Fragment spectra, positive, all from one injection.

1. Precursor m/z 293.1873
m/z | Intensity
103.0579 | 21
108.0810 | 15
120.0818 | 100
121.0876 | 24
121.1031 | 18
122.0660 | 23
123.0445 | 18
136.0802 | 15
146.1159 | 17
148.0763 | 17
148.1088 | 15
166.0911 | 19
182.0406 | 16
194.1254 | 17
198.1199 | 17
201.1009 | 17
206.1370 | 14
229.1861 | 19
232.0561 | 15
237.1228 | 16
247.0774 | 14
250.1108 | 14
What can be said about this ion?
Tentative composition C16H25N2O3+. This scan alone may not settle the call. Some main peaks are unassigned, so the spectrum may be mixed. Eluted at 4.5 min.

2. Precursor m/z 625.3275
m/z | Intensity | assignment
130.0879 | 22 | 
136.0765 | 34 | C8H10NO+
166.0873 | 20 | 
167.0927 | 21 | C7H11N4O+
180.1026 | 100 | C10H14NO2+
182.0837 | 29 | 
215.1424 | 20 | C15H19O+
229.1528 | 20 | C11H21N2O3+
235.1132 | 20 | C17H15O+
236.0769 | 19 | C8H14NO7+
305.1875 | 70 | 
320.0931 | 22 | 
343.1691 | 48 | C24H23O2+
344.1756 | 96 | C22H22N3O+
345.1804 | 26 | 
468.2559 | 22 | 
469.2638 | 31 | C22H37N4O7+ (C11H8O lost)
484.2525 | 33 | 
609.3435 | 26 | 
622.0324 | 83 | 
623.0399 | 32 | 
625.3310 | 37 | 
Best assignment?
Tentative composition C33H45N4O8+. The call may need more than this one scan. Eluted at 4.6 min.

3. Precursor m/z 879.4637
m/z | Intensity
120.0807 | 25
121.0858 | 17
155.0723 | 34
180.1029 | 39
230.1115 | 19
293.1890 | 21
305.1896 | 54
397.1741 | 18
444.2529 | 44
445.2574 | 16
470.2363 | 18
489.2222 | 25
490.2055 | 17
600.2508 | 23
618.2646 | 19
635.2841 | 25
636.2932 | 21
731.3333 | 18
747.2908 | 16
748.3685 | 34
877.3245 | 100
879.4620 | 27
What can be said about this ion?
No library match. Formula: undetermined. By mass alone: 121.0858 C5H13O3+, 120.0807 C8H10N+. Possible markers: 120.0807 (phenylalanine immonium). Eluted at 4.6 min.

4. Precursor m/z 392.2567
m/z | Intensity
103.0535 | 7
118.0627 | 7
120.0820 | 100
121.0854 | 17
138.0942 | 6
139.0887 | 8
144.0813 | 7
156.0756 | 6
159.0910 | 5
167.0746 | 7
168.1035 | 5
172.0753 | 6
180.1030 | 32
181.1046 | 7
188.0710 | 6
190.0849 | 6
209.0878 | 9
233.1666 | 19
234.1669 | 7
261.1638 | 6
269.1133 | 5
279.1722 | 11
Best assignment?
Tentative composition C21H34N3O4+. This scan alone may not settle the call. Eluted at 4.6 min.

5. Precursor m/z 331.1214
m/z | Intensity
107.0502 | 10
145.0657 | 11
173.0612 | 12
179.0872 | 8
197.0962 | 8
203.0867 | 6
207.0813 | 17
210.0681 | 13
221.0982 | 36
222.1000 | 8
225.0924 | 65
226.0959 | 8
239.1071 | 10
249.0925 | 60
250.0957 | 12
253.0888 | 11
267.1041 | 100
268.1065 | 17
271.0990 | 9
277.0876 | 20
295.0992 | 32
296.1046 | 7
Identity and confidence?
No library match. Tentative formulas, best first: C16H19N4O2S+ 0.47. Mass differences fit 2 H2O to 295.0992, 3 H2O to 277.0876, CH2O2 + H2O to 267.1041. Eluted at 4.7 min.

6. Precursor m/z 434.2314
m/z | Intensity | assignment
108.0795 | 5 | C7H10N+
126.0930 | 5 | 
130.0644 | 8 | C9H8N+
137.0599 | 5 | C8H9O2+
162.0941 | 6 | 
180.1019 | 28 | C10H14NO2+
182.1178 | 8 | C10H16NO2+
202.0844 | 7 | C12H12NO2+
219.1186 | 7 | 
235.1102 | 6 | C17H15O+ (C10H17NO3 lost)
263.0801 | 8 | 
295.1459 | 9 | 
307.2000 | 6 | 
309.0825 | 6 | 
342.2194 | 31 | C25H28N+ (C2H4O4 lost)
343.2224 | 9 | 
370.2154 | 13 | C26H28NO+ (CH2O2 + H2O lost)
388.2255 | 100 | C26H30NO2+ (CH2O2 lost)
389.2288 | 30 | 
390.2215 | 7 | 
416.2217 | 9 | C27H30NO3+ (H2O lost)
434.2300 | 52 | C27H32NO4+ precursor
Best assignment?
Tentative composition C27H32NO4+. Eluted at 4.8 min.

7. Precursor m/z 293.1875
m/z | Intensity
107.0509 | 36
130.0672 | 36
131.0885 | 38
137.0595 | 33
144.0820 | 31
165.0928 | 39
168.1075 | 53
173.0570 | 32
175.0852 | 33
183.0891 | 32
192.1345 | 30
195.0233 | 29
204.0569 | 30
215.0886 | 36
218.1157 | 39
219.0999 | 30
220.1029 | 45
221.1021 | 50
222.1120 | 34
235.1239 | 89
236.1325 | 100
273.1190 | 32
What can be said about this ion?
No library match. Formula: undetermined. Eluted at 4.9 min.

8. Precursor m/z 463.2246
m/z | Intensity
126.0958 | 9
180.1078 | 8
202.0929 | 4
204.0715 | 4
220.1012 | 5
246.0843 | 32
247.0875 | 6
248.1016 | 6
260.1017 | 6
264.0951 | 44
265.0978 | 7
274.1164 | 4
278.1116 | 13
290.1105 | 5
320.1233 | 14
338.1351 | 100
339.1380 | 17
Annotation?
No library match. Formula: undetermined. Eluted at 4.9 min.

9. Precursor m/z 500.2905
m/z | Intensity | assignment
120.0849 | 6 | 
126.0942 | 4 | 
166.0892 | 4 | 
168.1046 | 4 | 
180.1064 | 27 | 
196.1026 | 8 | 
206.0917 | 4 | C10H12N3O2+
208.1048 | 5 | 
210.1210 | 4 | 
215.1211 | 4 | 
218.0872 | 7 | 
317.1233 | 5 | 
343.1765 | 7 | 
344.1798 | 7 | 
357.1908 | 22 | 
358.1931 | 6 | 
374.1965 | 11 | 
375.2027 | 100 | C24H27N2O2+ (C7H11NO lost)
376.2069 | 21 | 
377.1465 | 6 | 
500.2919 | 45 | C31H38N3O3+ precursor
What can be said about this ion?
Tentative composition C31H38N3O3+. Eluted at 5.0 min.

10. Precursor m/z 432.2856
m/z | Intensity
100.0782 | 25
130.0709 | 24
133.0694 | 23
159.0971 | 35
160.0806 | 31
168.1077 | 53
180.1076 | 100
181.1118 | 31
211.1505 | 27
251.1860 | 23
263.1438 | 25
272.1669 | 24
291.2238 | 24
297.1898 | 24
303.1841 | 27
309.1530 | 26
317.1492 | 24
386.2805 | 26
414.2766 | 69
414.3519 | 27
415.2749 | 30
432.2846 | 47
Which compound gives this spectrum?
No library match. Formula: undetermined. Mass differences fit H2O to 414.2766, CH2O2 to 386.2805. Eluted at 5.3 min.

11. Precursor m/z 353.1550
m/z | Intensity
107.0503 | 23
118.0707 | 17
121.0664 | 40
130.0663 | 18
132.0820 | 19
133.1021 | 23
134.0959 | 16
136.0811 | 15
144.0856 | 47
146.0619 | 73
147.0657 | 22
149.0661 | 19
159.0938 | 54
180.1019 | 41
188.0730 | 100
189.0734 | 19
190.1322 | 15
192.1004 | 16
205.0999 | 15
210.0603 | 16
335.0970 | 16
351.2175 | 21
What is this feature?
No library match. Formula: undetermined. By mass alone: 134.0959 C9H12N+, 133.1021 C10H13+. Eluted at 5.5 min.

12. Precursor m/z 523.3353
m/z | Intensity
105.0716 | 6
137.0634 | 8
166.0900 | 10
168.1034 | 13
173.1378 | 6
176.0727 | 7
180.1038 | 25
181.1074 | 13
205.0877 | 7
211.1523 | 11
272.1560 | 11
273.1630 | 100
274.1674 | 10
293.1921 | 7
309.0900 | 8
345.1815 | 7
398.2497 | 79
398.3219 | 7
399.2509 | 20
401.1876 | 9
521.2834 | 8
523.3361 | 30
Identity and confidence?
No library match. Formula: undetermined. By mass alone: 173.1378 C7H17N4O+. Eluted at 5.6 min.

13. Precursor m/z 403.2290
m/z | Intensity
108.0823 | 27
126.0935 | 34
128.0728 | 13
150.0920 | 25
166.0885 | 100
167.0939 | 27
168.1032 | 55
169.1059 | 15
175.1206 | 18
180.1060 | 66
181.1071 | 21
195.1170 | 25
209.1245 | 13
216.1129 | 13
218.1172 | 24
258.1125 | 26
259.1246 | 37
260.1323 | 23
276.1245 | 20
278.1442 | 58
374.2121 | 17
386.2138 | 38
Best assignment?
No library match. Formula: undetermined. By mass alone: 150.0920 C9H12NO+. Eluted at 5.6 min.

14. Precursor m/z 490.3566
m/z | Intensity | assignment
121.0987 | 7 | 
123.0830 | 8 | 
126.0942 | 14 | 
135.0817 | 33 | 
147.0803 | 14 | C10H11O+
149.0977 | 11 | 
150.0963 | 10 | 
159.1199 | 8 | 
161.1327 | 32 | C12H17+
168.1029 | 15 | C9H14NO2+
173.1333 | 10 | C13H17+
180.1025 | 32 | C10H14NO2+
255.2134 | 28 | 
273.2227 | 100 | C19H29O+
274.2273 | 15 | 
383.2954 | 7 | C26H39O2+ (C3H9NO3 lost)
395.2979 | 11 | 
412.3225 | 32 | C27H42NO2+ (C2H6O3 lost)
413.3258 | 12 | 
443.3181 | 30 | C28H43O4+ (CH5NO lost)
444.3240 | 8 | 
472.3536 | 7 | 
What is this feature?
C29H48NO5+; most likely C29H47NO5 as [M+H]+. No structure assigned. Class: Steroids and steroid derivatives. Eluted at 5.9 min.
Possible structures for C29H47NO5 [M+H]+ (probability): CC(=O)OC1CC(CO)CNC12OC1CC3C4CCC5CC(O)CCC5(C)C4CCC3(C)C1C2C (in silico) (0.10) | something else (0.90)

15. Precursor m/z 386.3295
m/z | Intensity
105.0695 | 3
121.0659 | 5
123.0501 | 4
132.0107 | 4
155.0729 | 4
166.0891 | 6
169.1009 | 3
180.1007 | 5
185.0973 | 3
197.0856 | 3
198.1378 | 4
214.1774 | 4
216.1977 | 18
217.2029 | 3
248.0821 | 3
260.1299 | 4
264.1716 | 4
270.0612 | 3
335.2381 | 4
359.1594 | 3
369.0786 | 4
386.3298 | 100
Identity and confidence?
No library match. Formula: undetermined. By mass alone: 169.1009 C13H13+, 105.0695 C8H9+. Eluted at 5.9 min.

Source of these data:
The study covers: Homo sapiens, Rattus norvegicus
Mass spectrometer: maXis
Preparation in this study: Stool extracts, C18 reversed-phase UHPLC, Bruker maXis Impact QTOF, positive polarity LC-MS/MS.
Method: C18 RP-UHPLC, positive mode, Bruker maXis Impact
Material: stool
Study: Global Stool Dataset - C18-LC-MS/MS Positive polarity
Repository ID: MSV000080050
